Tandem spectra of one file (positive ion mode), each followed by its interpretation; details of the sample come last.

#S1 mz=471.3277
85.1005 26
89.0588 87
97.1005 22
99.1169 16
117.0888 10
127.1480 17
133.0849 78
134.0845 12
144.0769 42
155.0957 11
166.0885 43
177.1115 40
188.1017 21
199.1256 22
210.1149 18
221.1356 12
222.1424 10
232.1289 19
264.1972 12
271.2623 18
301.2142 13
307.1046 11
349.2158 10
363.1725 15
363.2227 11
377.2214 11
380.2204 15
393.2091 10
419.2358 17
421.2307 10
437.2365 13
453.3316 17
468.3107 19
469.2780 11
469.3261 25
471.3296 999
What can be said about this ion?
Tentative composition C24H48NaO7+. This ion alone may not settle the call. Observed at 6.8 min.

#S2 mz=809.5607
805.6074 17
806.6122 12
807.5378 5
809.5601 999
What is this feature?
Tentative composition C40H82NaO14+. This ion alone may not settle the call. Observed at 6.9 min.

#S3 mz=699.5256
85.1002 27
87.0426 47
89.0592 324 C4H9O2+
99.1152 17
131.0665 25
133.0849 442 C6H13O3+
134.0891 18
175.0946 28
177.1118 245 C8H17O4+
178.1138 32
183.2104 20
219.1183 19
221.1379 65 C10H21O5+
227.2386 16
265.1621 42
266.1731 23
271.2633 91 C17H35O2+
272.2669 19
283.1720 23
309.1908 48 C14H29O7+
315.2868 49
323.2066 24
329.3105 19
353.2110 25
367.2383 21
373.3424 17
391.2570 22
397.2425 19
411.2536 19
415.2528 35
459.2748 33
503.3057 999 C22H47O12+
504.3101 327
505.3091 64
695.9440 18
699.5220 78 C36H75O12+ (precursor)
What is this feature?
Likely formula C36H74O12 ([M+H]+, ion C36H75O12+). Likely class: Organooxygen compounds. Observed at 6.9 min.
Chance of each structure for C36H74O12 [M+H]+: CCCCCCCCCCCCCCOCCOCCOCCOCCOCCOCCOCCOCCOCCOCCOCCO, p=0.33; something else, p=0.67

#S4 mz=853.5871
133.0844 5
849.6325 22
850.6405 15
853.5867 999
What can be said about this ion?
Tentative composition C42H86NaO15+. This ion alone may not settle the call. Observed at 6.9 min.

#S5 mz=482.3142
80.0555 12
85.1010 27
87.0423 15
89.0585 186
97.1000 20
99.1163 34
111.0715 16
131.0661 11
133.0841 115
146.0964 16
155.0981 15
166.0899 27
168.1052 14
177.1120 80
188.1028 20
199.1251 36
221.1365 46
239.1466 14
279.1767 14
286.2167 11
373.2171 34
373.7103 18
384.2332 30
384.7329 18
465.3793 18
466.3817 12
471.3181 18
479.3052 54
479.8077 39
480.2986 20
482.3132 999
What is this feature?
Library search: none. No formula scored well. Small ions: 146.0964 C10H12N+, 99.1163 C7H15+, 85.1010 C6H13+. Observed at 6.8 min.

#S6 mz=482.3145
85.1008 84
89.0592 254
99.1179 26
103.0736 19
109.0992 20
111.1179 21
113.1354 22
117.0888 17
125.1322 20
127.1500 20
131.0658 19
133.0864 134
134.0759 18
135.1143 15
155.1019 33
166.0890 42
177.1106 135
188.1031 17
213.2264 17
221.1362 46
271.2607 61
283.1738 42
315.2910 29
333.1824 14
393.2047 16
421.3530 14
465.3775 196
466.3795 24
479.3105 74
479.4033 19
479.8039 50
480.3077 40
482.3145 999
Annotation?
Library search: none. No formula scored well. Small ions: 125.1322 C9H17+, 89.0592 C4H9O2+, 85.1008 C6H13+. Commonly read as 89.0592 (polyethylene glycol unit), though other structures fit. Observed at 6.8 min.

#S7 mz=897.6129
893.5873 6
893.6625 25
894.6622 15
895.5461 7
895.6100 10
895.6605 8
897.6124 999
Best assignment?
Tentative composition C44H90NaO16+. This ion alone may not settle the call. Observed at 6.8 min.

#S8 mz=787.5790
87.0430 25
89.0593 358 C4H9O2+
117.0928 18
131.0696 44 C6H11O3+
133.0858 334 C6H13O3+
175.0983 32
177.1111 158 C8H17O4+
178.1141 24
219.1209 26
221.1377 101 C10H21O5+
227.2366 22
265.1614 44
271.2631 32
309.1880 50
310.2009 19
315.2897 31
327.2036 25
329.3077 14
353.2137 44
371.2370 16
441.2675 49 C20H41O10+
455.2787 23
459.2816 16
485.2950 22
499.3030 21
500.3174 24
503.3080 24
529.3309 15
547.3333 24
591.3590 999 C26H55O14+
592.3617 284
593.3558 41
594.3699 20
783.5108 26
785.4833 15
787.5783 125 C40H83O14+ (precursor)
What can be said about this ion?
Likely formula C40H82O14 ([M+H]+, ion C40H83O14+). Likely class: Organooxygen compounds. A better scan would help confirm this. Observed at 6.9 min.
Chance of each structure for C40H82O14 [M+H]+: CCCCCCCCCCCCCCOCCOCCOCCOCCOCCOCCOCCOCCOCCOCCOCCOCCOCCO, p=0.25; something else, p=0.75

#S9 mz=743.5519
87.0437 49 C4H7O2+
89.0589 310 C4H9O2+
103.0741 18
131.0693 24
133.0855 391 C6H13O3+
134.0875 27
175.0964 18
177.1101 187
178.1172 33
219.1233 16
221.1368 95 C10H21O5+
265.1641 76 C12H25O6+
271.2623 49 C17H35O2+
309.1913 20
315.2921 25
329.3020 20
353.2166 35
354.2182 20
371.2280 28
397.2437 32
411.2615 21
413.2651 16
415.2513 29
441.2688 15
455.2840 17
459.2820 21
483.3671 47
484.3655 17
503.3073 39
547.3311 999 C24H51O13+
548.3350 300
548.3917 14
549.3376 46
550.3464 16
740.4890 18
743.5537 71 C38H79O13+ (precursor)
Which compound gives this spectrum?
Likely formula C38H78O13 ([M+H]+, ion C38H79O13+). Likely class: Organooxygen compounds. Observed at 6.9 min.

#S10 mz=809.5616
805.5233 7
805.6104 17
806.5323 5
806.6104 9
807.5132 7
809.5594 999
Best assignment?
Tentative composition C40H82NaO14+. This ion alone may not settle the call. Observed at 6.8 min.

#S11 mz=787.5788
87.0435 53 C4H7O2+
89.0592 247 C4H9O2+
117.0942 26
131.0695 55 C6H11O3+
133.0857 410 C6H13O3+
134.0856 28
175.0952 26
177.1122 304 C8H17O4+
178.1145 44
221.1375 75 C10H21O5+
222.1422 25
235.1547 20
265.1618 69
271.2625 87 C17H35O2+
309.1924 61
315.2852 54
329.3036 20
353.2186 57
354.2231 21
397.2357 33
415.2503 25
441.2685 19
455.2881 38
459.2730 42
460.2829 22
485.2889 22
499.3097 27
547.3383 41
591.3582 999 C26H55O14+
592.3632 403
593.3647 72
783.4963 49
784.0044 31
784.5079 26
785.4531 31
787.5776 153 C40H83O14+ (precursor)
Identity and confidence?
Likely formula C40H82O14 ([M+H]+, ion C40H83O14+). A better scan would help confirm this. Observed at 6.9 min.
Chance of each structure for C40H82O14 [M+H]+: CCCCCCCCCCCCCCOCCOCCOCCOCCOCCOCCOCCOCCOCCOCCOCCOCCOCCO, p=0.22; something else, p=0.78

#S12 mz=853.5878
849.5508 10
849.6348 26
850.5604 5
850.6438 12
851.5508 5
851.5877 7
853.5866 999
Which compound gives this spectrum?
Tentative composition C42H86NaO15+. This ion alone may not settle the call. Observed at 6.8 min.

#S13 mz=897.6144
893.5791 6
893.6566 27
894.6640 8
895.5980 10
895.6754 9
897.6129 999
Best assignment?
Tentative composition C44H90NaO16+. This ion alone may not settle the call. Observed at 6.8 min.

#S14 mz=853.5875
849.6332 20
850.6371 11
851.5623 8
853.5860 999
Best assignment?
Tentative composition C42H86NaO15+. This ion alone may not settle the call. Observed at 6.8 min.

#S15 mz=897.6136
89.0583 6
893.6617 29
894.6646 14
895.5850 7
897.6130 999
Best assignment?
Tentative composition C44H90NaO16+. This ion alone may not settle the call. Observed at 6.8 min.

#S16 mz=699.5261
85.0984 15
87.0422 26
89.0592 381 C4H9O2+
90.0611 17
113.1303 14
117.0902 14
131.0700 25
131.1117 16
133.0855 412 C6H13O3+
177.1116 252 C8H17O4+
178.1143 30
221.1373 120 C10H21O5+
222.1423 18
239.1482 18
265.1646 62 C12H25O6+
266.1696 16
271.2615 48 C17H35O2+
272.2650 21
309.1887 51 C14H29O7+
315.2860 15
327.2076 15
329.3014 18
353.2164 33
371.2275 47 C16H35O9+
372.2300 21
397.2385 27
411.2590 25
415.2541 29
459.2780 37
460.2819 15
485.2959 17
503.3066 999 C22H47O12+
504.3090 272
505.3098 46
697.4274 15
699.5248 51 C36H75O12+ (precursor)
Identity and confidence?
Likely formula C36H74O12 ([M+H]+, ion C36H75O12+). Likely class: Organooxygen compounds. Observed at 6.9 min.
Chance of each structure for C36H74O12 [M+H]+: CCCCCCCCCCCCCCOCCOCCOCCOCCOCCOCCOCCOCCOCCOCCOCCO, p=0.33; something else, p=0.67
